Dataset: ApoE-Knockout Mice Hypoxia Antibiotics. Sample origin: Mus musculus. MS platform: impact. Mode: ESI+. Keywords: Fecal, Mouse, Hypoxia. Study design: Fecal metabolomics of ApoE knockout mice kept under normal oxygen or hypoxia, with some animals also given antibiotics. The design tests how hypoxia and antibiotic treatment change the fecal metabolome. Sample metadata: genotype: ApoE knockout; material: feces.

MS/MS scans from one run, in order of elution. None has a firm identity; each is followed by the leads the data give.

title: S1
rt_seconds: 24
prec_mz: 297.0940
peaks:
  84.080: 137  # C5H10N+
  102.036: 805
  106.998: 999  # C3H7S2+
  108.994: 286
  113.006: 196  # C5H5OS+
  131.016: 423  # C5H7O2S+
  148.043: 416  # C5H10NO2S+
  152.071: 146  # C8H10NO2+
  166.073: 320  # C6H16NS2+
  175.118: 203
  179.093: 146  # C8H19S2+
  195.117: 225  # C7H19N2O2S+
  214.107: 218  # C10H16NO4+ (H5NS2 lost)
  231.082: 175  # C9H15N2O3S+ (CH6OS lost)
Annotation: [M+H]+ of C10H20N2O4S2; best candidate, uncertain: Penicillamine disulfide, CC(C)(SSC(C)(C)C(N)C(=O)O)C(N)C(=O)O. A better scan would help confirm this.
Structure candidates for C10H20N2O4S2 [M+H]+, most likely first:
  Penicillamine disulfide, CC(C)(SSC(C)(C)C(N)C(=O)O)C(N)C(=O)O: 0.53
  none of these: 0.47

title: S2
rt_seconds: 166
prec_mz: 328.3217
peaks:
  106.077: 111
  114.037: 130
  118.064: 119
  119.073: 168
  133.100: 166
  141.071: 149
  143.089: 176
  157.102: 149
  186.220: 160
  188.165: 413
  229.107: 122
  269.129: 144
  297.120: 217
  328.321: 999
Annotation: Ion formula probably C20H42NO2+.

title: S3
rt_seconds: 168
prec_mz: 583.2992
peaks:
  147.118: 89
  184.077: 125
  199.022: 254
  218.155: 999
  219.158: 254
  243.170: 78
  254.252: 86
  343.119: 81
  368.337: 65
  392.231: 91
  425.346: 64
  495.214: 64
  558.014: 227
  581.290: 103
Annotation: Small ions: 147.118 C11H15+.

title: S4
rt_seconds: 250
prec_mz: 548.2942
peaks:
  120.968: 189  # C2H2O4P+
  146.983: 406  # C2H5NaO4P+
  176.994: 151
  184.073: 141
  189.993: 133
  195.003: 267  # C3H9NaO6P+
  207.999: 289
  341.304: 839  # C21H41O3+
  342.309: 294
  444.256: 168
  461.264: 999
  462.267: 211
  487.278: 155  # C23H45NaO7P+ (CH3NO2 lost)
  548.296: 316  # C24H48NNaO9P+ (precursor)
Annotation: A weak lead: LPS 18:0, C24H48NO9P, [M+Na]+.

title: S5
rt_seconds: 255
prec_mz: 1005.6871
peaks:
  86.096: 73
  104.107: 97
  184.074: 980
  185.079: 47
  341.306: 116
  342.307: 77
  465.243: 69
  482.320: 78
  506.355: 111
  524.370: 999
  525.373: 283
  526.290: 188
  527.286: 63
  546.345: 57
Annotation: Small ions: 104.107 C5H14NO+, 86.096 C5H12N+.

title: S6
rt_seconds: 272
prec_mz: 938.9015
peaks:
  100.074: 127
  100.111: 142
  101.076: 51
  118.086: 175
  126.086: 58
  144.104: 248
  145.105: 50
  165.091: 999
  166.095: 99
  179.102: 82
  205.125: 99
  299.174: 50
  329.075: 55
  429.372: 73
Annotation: Small ions: 118.086 C5H12NO2+, 100.111 C6H14N+.

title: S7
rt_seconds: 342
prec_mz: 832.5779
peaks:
  96.092: 82
  131.062: 82
  146.981: 157
  184.074: 999  # C5H15NO4P+
  185.058: 84
  300.286: 82
  385.137: 71
  647.501: 84
  649.527: 197
  650.522: 88
  773.515: 80  # C45H74O8P+ (C3H9N lost)
  828.519: 77
  830.580: 88
  832.583: 180
Annotation: Ion formula probably C48H83NO8P+. A better scan would help confirm this.

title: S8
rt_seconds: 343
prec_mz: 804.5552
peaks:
  81.061: 48
  86.097: 86  # C5H12N+
  146.982: 177
  184.074: 999  # C5H15NO4P+
  185.076: 102
  292.307: 57
  313.274: 50  # C19H37O3+
  419.255: 49
  619.499: 55
  621.487: 178
  622.486: 77
  745.478: 81  # C43H70O8P+ (C3H9N lost)
  746.474: 70  # C42H69NO8P+ (C4H10 lost)
  749.492: 60
Annotation: Probably PC 38:7, C46H78NO8P, as [M+H]+.

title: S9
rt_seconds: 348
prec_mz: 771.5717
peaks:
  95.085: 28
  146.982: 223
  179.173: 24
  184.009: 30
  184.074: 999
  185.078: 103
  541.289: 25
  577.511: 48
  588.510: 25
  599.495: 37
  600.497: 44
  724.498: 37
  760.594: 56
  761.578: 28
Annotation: Ion formula probably C43H81NO8P+.

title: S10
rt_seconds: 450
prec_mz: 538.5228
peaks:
  97.100: 41  # C7H13+
  148.008: 40
  200.955: 40
  224.235: 36
  236.240: 53
  252.272: 191
  254.245: 38
  264.269: 999  # C18H34N+
  265.270: 154
  266.279: 36
  281.294: 77
  282.279: 629  # C18H36NO+
  283.280: 123
  299.305: 47
Annotation: Probably Cer 34:1;O2, C34H67NO3, as [M+H]+. A better scan would help confirm this.

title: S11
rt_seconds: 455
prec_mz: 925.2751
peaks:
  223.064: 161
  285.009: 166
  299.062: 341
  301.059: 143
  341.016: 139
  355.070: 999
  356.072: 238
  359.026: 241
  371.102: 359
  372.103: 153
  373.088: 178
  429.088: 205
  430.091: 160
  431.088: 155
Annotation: Likely siloxane background ion.
